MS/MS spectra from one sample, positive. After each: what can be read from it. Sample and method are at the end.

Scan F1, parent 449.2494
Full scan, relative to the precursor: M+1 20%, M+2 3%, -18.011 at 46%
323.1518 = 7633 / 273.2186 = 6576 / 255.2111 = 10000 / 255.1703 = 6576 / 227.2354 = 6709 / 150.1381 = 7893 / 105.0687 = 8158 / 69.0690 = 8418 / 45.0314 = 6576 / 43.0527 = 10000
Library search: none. No formula scored well. Mass differences fit C6H8O6 to 273.2186. By mass alone: 105.0687 C8H9+, 69.0690 C5H9+. RT 11.6 min. Collision energy 20.

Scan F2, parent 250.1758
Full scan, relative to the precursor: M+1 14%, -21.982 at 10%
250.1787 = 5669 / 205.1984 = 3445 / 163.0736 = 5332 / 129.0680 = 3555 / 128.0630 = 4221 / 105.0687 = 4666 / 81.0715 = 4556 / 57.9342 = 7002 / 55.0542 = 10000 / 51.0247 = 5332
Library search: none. No formula scored well. By mass alone: 55.0542 C4H7+. RT 11.6 min. Collision energy 20.

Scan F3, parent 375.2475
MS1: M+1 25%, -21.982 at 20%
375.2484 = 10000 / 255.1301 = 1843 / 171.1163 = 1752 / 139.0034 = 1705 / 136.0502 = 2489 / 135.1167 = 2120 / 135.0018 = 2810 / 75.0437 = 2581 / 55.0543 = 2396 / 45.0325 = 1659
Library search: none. No formula scored well. By mass alone: 75.0437 C3H7O2+, 55.0543 C4H7+. RT 11.6 min. Collision energy 20.

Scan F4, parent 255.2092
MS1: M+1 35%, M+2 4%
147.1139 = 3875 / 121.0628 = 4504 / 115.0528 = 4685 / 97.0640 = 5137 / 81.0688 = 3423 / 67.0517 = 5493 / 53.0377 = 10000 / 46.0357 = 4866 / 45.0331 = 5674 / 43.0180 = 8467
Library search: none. No formula scored well. By mass alone: 81.0688 C6H9+, 53.0377 C4H5+, 45.0331 C2H5O+, 43.0180 C2H3O+. RT 11.6 min. Collision energy 20.

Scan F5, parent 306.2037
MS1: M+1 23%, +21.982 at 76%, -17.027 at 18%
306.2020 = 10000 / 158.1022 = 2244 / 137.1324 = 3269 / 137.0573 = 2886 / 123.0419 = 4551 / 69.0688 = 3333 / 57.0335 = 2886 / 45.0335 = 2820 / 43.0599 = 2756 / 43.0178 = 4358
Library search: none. No formula scored well. By mass alone: 69.0688 C5H9+, 57.0335 C3H5O+, 45.0335 C2H5O+, 43.0178 C2H3O+. RT 11.6 min. Collision energy 20.

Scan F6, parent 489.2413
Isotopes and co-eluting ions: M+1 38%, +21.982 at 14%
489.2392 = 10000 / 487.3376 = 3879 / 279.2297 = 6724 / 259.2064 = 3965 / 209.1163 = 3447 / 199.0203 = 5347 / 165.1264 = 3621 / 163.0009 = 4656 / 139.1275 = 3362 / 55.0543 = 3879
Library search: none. No formula scored well. By mass alone: 165.1264 C11H17O+, 55.0543 C4H7+. RT 11.6 min. Collision energy 20.

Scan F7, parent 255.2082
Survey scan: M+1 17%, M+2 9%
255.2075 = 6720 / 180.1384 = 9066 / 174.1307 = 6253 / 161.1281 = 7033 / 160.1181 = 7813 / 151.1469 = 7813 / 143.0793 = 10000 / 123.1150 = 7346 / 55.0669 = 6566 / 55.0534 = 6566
Tentative composition C19H27+. May be an in-source fragment. Much of the strong signal is not assigned to this ion. RT 11.6 min. Collision energy 20.

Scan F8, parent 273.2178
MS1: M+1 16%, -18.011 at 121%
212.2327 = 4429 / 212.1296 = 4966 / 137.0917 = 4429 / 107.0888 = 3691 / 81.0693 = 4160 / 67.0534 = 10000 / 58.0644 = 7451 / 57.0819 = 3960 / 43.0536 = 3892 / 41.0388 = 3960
Ion formula C19H29O+; adduct and structure open. A better scan would help confirm this. RT 11.6 min. Collision energy 20.

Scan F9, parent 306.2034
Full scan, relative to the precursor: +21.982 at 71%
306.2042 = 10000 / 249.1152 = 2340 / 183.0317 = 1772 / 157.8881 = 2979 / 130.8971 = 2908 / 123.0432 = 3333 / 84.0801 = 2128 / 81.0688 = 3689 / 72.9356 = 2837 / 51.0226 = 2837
Tentative composition C18H28NO3+. RT 11.6 min. Collision energy 20.

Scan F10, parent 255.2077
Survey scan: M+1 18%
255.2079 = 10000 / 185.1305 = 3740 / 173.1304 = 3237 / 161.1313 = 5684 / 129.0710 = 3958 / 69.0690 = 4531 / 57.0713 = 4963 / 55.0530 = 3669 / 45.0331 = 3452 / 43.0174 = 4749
Tentative composition C19H27+. Another ion of the same compound would help confirm this. Confidence 0.61. RT 11.6 min. Collision energy 20.
Annotated peaks: 255.2079 precursor; 185.1305 C14H17+; 173.1304 C13H17+; 161.1313 C12H17+; 69.0690 C5H9+; 55.0530 C4H7+

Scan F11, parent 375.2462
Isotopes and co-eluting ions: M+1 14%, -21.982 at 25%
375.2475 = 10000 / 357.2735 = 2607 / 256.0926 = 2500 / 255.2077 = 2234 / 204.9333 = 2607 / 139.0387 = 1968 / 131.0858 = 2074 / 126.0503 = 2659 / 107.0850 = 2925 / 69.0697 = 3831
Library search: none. No formula scored well. By mass alone: 107.0850 C8H11+, 69.0697 C5H9+. RT 11.6 min. Collision energy 20.

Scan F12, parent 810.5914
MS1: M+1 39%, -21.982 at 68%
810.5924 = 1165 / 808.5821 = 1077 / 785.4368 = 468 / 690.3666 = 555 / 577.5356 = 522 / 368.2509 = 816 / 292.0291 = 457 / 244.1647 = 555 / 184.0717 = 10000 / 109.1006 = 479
Likely the lipid PC 38:4 (C46H84NO8P, [M+H]+). Confidence 0.74. RT 11.6 min. Collision energy 20.
Annotated peaks: 810.5924 precursor; 184.0717 C5H15NO4P+; 109.1006 C8H13+

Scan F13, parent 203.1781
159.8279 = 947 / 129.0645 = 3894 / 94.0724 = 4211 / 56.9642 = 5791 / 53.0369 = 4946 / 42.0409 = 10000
Tentative composition C15H23+. A better scan would help confirm this. Much of the strong signal is not assigned to this ion. The spectrum may be mixed. RT 11.6 min. Collision energy 20.

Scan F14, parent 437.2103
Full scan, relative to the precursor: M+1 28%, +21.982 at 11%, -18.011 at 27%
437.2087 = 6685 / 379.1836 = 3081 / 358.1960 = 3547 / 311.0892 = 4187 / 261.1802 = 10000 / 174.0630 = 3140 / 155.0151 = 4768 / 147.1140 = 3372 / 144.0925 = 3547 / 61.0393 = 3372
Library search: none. No formula scored well. Mass differences fit C6H8O6 to 261.1802. RT 11.6 min. Collision energy 20.

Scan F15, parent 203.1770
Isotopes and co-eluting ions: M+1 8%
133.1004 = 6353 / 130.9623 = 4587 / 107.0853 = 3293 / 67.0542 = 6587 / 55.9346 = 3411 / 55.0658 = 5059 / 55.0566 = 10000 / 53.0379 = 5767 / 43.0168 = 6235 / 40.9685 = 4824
Tentative composition C15H23+. A better scan would help confirm this. Much of the strong signal is not assigned to this ion. RT 11.6 min. Collision energy 20.

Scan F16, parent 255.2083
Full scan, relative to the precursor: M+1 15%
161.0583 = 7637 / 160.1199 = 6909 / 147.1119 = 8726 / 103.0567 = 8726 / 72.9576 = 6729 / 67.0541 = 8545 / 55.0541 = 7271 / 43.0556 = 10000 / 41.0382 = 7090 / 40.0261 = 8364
Ion formula C19H27+; adduct and structure open. Another ion of the same compound would help confirm this. Much of the strong signal is not assigned to this ion. RT 11.6 min. Collision energy 20.

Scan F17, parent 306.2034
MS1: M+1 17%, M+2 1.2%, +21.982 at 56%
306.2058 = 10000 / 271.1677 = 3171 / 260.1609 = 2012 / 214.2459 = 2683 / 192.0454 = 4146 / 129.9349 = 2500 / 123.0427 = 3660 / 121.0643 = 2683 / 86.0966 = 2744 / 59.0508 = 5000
Tentative composition C18H28NO3+. RT 11.6 min. Collision energy 20.

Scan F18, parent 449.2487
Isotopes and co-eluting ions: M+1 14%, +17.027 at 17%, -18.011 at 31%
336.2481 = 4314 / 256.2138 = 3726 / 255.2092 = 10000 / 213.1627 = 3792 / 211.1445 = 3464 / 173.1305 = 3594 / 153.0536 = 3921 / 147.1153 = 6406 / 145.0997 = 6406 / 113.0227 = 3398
Tentatively Androsterone glucuronide, CC12CCC3C(CCC4CC(OC5OC(C(=O)O)C(O)C(O)C5O)CCC43C)C1CCC2=O or a related isomer (C25H38O8, [M+H-H2O]+). RT 11.6 min. Collision energy 20.

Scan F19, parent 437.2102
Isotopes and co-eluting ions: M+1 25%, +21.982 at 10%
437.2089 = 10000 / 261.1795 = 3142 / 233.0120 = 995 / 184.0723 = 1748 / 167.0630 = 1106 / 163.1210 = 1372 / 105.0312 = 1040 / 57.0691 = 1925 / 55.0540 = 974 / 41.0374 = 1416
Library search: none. No formula scored well. Mass differences fit C6H8O6 to 261.1795. By mass alone: 57.0691 C4H9+, 55.0540 C4H7+. RT 11.6 min. Collision energy 20.

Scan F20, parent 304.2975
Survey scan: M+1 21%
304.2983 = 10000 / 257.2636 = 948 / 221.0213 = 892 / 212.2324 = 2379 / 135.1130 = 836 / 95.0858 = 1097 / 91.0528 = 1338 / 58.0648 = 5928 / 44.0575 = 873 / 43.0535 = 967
Likely Benzododecinium, CCCCCCCCCCCC[N+](C)(C)Cc1ccccc1 or a close isomer (C21H38N, [M]+). Class: Benzene and substituted derivatives. Confidence 0.87. RT 11.6 min. Collision energy 20.
Annotated peaks: 304.2983 precursor; 95.0858 C7H11+; 91.0528 C7H7+; 58.0648 C3H8N+; 43.0535 C3H7+
Possible structures for C21H38N [M]+ (probability): Benzododecinium, CCCCCCCCCCCC[N+](C)(C)Cc1ccccc1 (0.87); none of these (0.13)

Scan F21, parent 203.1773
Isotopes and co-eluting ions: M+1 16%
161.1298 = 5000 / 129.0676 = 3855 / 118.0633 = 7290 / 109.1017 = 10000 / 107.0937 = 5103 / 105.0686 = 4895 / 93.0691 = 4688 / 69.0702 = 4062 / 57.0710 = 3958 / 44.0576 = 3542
Tentative composition C15H23+. Much of the strong signal is not assigned to this ion. RT 11.6 min. Collision energy 20.

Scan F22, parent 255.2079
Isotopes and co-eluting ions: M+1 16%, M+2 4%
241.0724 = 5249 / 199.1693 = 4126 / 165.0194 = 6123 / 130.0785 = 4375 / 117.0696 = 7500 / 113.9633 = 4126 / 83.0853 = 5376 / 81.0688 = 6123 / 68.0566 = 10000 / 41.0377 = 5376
Tentative composition C19H27+. May be an in-source fragment. RT 11.6 min. Collision energy 20.

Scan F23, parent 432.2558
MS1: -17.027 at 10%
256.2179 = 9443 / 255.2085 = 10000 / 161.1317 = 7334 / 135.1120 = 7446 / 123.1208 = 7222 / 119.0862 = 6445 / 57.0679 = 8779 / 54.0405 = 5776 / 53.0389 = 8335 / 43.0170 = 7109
Tentative composition C21H38NO8+. A better scan would help confirm this. RT 11.6 min. Collision energy 20.

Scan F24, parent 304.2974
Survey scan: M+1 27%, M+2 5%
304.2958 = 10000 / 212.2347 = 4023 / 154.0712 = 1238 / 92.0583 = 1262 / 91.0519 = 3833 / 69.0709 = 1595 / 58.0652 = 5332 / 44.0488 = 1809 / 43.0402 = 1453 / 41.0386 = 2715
Ion formula C21H38N+; adduct and structure open. RT 11.6 min. Collision energy 20.

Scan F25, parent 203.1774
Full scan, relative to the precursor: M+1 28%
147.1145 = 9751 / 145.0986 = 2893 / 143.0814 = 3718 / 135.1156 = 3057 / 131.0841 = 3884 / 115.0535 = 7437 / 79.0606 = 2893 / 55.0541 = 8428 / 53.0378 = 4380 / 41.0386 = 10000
Tentative composition C15H23+. Confidence 0.70. RT 11.6 min. Collision energy 20.
Annotated peaks: 135.1156 C10H15+; 131.0841 C10H11+; 55.0541 C4H7+; 53.0378 C4H5+; 41.0386 C3H5+

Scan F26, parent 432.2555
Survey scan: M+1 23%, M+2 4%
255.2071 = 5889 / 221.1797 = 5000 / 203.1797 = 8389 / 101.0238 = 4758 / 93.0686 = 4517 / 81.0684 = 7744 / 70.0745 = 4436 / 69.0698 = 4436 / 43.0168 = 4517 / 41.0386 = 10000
Tentative composition C21H38NO8+. RT 11.6 min. Collision energy 20.

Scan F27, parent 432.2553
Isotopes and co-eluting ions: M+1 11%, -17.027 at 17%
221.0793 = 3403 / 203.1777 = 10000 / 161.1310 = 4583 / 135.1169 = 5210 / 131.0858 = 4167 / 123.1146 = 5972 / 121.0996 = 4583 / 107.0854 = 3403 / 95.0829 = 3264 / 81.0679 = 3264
Tentative composition C21H38NO8+. RT 11.6 min. Collision energy 20.

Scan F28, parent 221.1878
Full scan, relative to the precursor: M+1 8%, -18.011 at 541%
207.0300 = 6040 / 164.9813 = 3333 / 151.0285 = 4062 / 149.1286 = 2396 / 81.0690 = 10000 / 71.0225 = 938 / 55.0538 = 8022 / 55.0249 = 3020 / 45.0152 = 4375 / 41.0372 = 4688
Tentative composition C15H25O+. RT 11.6 min. Collision energy 20.

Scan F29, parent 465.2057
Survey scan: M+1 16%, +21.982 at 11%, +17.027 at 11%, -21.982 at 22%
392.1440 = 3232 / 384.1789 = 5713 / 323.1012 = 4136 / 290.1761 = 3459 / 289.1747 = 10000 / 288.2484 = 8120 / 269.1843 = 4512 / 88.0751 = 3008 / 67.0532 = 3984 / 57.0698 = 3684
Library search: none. No formula scored well. By mass alone: 88.0751 C4H10NO+, 67.0532 C5H7+, 57.0698 C4H9+. RT 11.6 min. Collision energy 20.

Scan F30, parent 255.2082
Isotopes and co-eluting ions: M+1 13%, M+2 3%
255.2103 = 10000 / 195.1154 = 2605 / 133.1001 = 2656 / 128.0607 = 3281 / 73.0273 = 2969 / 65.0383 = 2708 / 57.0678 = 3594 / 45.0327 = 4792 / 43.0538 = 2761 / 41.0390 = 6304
Ion formula C19H27+; adduct and structure open. Another ion of the same compound would help confirm this. RT 11.7 min. Collision energy 20.

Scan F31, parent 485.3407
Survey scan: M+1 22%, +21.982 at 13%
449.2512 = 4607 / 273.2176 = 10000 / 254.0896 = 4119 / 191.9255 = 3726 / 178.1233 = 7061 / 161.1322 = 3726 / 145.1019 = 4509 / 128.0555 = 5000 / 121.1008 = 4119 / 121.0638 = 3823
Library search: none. No formula scored well. By mass alone: 121.1008 C9H13+, 121.0638 C8H9O+. RT 11.7 min. Collision energy 20.

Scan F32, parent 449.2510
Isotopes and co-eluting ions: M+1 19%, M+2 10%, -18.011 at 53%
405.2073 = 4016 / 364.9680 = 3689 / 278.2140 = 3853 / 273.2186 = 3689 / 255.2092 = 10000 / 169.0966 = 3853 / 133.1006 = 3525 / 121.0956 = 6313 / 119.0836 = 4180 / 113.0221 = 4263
Tentative composition C25H37O7+. A better scan would help confirm this. Much of the strong signal is not assigned to this ion. RT 11.7 min. Collision energy 20.

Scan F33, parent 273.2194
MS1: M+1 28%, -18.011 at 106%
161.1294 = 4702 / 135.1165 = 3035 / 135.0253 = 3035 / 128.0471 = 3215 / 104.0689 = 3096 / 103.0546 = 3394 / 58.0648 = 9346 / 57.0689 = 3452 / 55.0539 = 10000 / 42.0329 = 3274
Tentative composition C19H29O+. Much of the strong signal is not assigned to this ion. RT 11.7 min. Collision energy 20.

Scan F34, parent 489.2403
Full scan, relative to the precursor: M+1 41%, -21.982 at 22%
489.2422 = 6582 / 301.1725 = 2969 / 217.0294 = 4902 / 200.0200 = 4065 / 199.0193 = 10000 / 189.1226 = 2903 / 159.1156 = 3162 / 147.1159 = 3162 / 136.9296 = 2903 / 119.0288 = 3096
Tentatively Androsterone glucuronide, CC12CCC3C(CCC4CC(OC5OC(C(=O)O)C(O)C(O)C5O)CCC43C)C1CCC2=O or a related isomer (C25H38O8, [M+Na]+). Class: Steroids and steroid derivatives. Confidence 0.62. RT 11.7 min. Collision energy 20.
Annotated peaks: 489.2422 precursor; 217.0294 C6H10NaO7+; 199.0193 C6H8NaO6+; 159.1156 C12H15+; 147.1159 C11H15+
Possible structures for C25H38O8 [M+Na]+ (probability): Androsterone glucuronide, CC12CCC3C(CCC4CC(OC5OC(C(=O)O)C(O)C(O)C5O)CCC43C)C1CCC2=O (0.62); none of these (0.38)

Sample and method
Species: Homo sapiens
MS platform: Bruker TIMS tof MS
Preparation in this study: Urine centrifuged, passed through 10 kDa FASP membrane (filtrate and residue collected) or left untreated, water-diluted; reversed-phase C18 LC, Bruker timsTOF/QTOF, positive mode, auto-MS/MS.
Material: urine
Extract: FASP residue (concentrate)
Run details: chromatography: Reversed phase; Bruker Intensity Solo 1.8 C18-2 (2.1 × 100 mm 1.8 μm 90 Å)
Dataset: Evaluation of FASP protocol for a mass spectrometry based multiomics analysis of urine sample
